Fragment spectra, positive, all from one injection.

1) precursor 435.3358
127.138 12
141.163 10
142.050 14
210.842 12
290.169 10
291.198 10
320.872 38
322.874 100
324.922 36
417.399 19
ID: By mass alone: 142.050 C6H8NO3+, 141.163 C10H21+. Formula: undetermined. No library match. Eluted at 2395 s.

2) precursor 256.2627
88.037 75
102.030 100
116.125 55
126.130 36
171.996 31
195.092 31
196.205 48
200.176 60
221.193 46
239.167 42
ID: Ion formula probably C16H34NO+. Eluted at 2270 s.

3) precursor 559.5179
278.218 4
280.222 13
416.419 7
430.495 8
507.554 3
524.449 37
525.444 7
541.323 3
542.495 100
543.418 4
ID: Ion formula probably C36H67N2O2+. Confidence 0.74. Eluted at 2305 s.
Fragment ions: 542.495 C36H64NO2+ (loss of NH3)

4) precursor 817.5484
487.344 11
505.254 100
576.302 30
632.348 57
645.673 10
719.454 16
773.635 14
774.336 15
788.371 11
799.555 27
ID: Ion formula probably C48H73N4O7+. This ion alone may not settle the call. Eluted at 2425 s.

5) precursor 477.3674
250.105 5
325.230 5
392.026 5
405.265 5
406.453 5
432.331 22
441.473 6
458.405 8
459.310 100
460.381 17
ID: Ion formula probably C28H49N2O4+. A better scan would help confirm this. Eluted at 2300 s.

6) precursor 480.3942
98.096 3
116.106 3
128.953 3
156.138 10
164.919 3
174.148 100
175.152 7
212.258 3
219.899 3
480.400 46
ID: Formula candidates: C29H55NO2P+ 0.12. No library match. Eluted at 2450 s.

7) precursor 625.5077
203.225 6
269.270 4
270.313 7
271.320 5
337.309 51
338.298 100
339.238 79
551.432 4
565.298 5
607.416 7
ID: Ion formula probably C41H67O4+. Eluted at 2385 s.

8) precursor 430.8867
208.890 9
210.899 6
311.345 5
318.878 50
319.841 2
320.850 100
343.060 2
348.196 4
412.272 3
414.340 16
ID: Likely inorganic or metal-containing ion. Confidence 0.80. Eluted at 2403 s.

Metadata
Sample origin: Mus musculus
MS platform: LTQ Orbitrap Velos
Study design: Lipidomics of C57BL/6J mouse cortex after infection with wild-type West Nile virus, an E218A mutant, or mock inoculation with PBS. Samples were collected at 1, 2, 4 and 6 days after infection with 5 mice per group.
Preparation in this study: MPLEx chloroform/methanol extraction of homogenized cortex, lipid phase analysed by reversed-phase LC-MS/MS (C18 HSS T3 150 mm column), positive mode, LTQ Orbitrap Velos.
Run details: material: brain cortex; method: LC-MS/MS lipidomics, positive mode, C18 150 mm; strain: C57BL/6J; extract: MPLEx chloroform/methanol, lipid phase; treatment: wild-type West Nile virus; time: 6 days
Data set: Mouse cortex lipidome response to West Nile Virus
Keywords: omics, lipidomics, WNV
Accession: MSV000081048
